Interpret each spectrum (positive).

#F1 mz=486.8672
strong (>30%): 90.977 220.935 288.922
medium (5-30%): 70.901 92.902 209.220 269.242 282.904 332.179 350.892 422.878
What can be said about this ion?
Reads as inorganic or metal-containing ion. Observed at 407 s.

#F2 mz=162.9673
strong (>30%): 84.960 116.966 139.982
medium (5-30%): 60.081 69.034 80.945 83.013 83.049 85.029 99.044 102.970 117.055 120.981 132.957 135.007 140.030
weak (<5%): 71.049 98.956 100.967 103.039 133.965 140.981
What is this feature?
Reads as inorganic or metal-containing ion. Observed at 15 s.

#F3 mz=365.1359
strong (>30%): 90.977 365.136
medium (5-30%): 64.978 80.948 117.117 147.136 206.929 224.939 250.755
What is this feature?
Ion formula probably C20H22NaO5+. This scan alone may not settle the call. Observed at 382 s.

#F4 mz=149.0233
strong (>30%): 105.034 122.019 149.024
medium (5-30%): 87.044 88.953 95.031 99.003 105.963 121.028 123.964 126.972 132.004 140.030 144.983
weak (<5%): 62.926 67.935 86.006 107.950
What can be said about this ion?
The ion is C8H5O3+. This scan alone may not settle the call. Observed at 300 s.
Assigned peaks: m/z 105.034 C7H5O+ (loss of CO2) | m/z 121.028 C7H5O2+ (loss of CO) | m/z 149.024 C8H5O3+ (precursor)

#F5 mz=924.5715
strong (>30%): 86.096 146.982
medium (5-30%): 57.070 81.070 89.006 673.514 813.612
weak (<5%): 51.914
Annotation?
No confident formula. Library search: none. Observed at 524 s.

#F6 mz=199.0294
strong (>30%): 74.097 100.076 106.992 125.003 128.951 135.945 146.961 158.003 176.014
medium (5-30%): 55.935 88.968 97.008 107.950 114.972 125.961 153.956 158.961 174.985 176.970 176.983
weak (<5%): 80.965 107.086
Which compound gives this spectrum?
Reads as inorganic or metal-containing ion. This scan alone may not settle the call. Observed at 206 s.

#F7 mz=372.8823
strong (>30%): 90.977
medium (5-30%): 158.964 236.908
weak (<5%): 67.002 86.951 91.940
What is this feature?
Reads as inorganic or metal-containing ion. Observed at 289 s.

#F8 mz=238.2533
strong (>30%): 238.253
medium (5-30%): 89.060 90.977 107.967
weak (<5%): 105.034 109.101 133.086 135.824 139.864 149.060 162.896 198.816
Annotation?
No confident formula. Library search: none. Observed at 341 s.

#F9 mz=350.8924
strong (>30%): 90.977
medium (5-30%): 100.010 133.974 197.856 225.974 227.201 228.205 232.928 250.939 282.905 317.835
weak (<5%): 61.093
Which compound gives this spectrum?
Reads as inorganic or metal-containing ion. Observed at 105 s.

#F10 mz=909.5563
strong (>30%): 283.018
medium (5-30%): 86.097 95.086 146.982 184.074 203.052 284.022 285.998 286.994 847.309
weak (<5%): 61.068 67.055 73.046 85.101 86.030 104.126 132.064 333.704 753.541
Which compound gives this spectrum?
No confident formula. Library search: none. Observed at 469 s.

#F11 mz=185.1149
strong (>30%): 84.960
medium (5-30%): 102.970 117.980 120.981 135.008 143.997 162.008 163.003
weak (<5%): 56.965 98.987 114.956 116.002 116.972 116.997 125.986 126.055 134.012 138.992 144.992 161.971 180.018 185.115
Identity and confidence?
The ion is C8H18NaO3+. This ion alone may not settle the call. Some main peaks are unassigned, so the spectrum may be mixed. Observed at 173 s.

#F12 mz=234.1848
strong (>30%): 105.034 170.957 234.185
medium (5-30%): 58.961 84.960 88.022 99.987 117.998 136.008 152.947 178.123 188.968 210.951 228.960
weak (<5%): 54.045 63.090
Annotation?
Ion formula probably C15H24NO+. Observed at 359 s.

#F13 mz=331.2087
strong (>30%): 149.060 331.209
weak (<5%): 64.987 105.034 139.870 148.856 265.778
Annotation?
Ranked ion formulas (unconfirmed): C15H32NaO6+ 0.10. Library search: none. Observed at 208 s.

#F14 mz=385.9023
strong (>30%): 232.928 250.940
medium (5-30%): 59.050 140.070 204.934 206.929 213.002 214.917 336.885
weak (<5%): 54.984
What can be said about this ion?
Reads as inorganic or metal-containing ion. Observed at 235 s.

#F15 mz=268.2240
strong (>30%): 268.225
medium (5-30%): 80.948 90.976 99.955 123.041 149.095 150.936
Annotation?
Ion formula probably C14H31NNaO2+. This ion alone may not settle the call. Observed at 258 s.

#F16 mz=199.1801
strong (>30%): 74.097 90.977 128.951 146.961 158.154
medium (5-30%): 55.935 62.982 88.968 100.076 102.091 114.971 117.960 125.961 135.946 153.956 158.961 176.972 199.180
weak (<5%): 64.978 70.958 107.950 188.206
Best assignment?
Ion formula probably C11H23N2O+. Some main peaks are unassigned, so the spectrum may be mixed. Observed at 450 s.

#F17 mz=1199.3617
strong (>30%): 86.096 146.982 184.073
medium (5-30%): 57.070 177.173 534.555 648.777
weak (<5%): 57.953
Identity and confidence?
No confident formula. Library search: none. Observed at 473 s.

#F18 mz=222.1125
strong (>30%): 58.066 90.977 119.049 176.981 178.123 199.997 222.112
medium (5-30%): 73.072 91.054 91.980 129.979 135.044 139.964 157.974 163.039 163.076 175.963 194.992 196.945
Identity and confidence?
Ion formula probably C12H16NO3+. This spectrum alone may not be enough to confirm it. Observed at 249 s.
Candidates for C12H16NO3 [M]+, with the chance of each: C[N+](C)(C)CC(=O)c1ccc(C(=O)O)cc1 (in silico) 8% | C[N+](C)(C)C(C(=O)O)C(=O)c1ccccc1 (in silico) 7% | other 85%
Assigned peaks: m/z 58.066 C3H8N+ | m/z 91.054 C7H7+ | m/z 119.049 C8H7O+ | m/z 135.044 C8H7O2+ (loss of C4H9NO) | m/z 163.039 C9H7O3+ (loss of C3H9N) | m/z 163.076 C10H11O2+ (loss of C2H5NO) | m/z 178.123 C11H16NO+ (loss of CO2) | m/z 222.112 C12H16NO3+ (precursor)

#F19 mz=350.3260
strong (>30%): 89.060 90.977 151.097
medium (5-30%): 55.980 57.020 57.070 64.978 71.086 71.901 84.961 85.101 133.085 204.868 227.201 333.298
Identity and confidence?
[M+NH4]+ of C19H40O4; a weak lead is 2-[2-(2-tridecoxyethoxy)ethoxy]ethanol, CCCCCCCCCCCCCOCCOCCOCCO or something close to it. Class: Organooxygen compounds. Observed at 456 s.
Candidates for C19H40O4 [M+NH4]+, with the chance of each: 2-[2-(2-tridecoxyethoxy)ethoxy]ethanol, CCCCCCCCCCCCCOCCOCCOCCO 38% | 2-[2-[2-(11-methyldodecoxy)ethoxy]ethoxy]ethanol, CC(C)CCCCCCCCCCOCCOCCOCCO 7% | other 55%
Assigned peaks: m/z 57.070 C4H9+ | m/z 71.086 C5H11+ | m/z 85.101 C6H13+ | m/z 151.097 C6H15O4+

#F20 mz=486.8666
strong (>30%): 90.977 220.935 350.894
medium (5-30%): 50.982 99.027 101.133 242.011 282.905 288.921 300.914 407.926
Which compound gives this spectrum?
Reads as inorganic or metal-containing ion. Observed at 210 s.

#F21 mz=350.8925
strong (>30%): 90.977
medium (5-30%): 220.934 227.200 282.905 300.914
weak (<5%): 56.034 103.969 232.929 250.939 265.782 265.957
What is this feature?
Reads as inorganic or metal-containing ion. Observed at 165 s.

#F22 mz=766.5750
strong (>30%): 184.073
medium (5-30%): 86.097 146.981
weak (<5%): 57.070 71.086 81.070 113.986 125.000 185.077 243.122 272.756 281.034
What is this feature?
Ion formula probably C44H81NO7P+. Class: Glycerophospholipids. Observed at 464 s.
Assigned peaks: m/z 86.097 C5H12N+ | m/z 184.073 C5H15NO4P+

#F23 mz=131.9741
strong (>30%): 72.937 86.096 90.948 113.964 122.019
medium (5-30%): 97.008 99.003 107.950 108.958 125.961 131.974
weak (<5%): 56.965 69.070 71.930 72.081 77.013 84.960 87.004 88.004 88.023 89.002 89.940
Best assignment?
Probably not a sample metabolite as such: iron adduct ion, FeC2H6NO2+. Observed at 74 s.

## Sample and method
This injection: blank injection
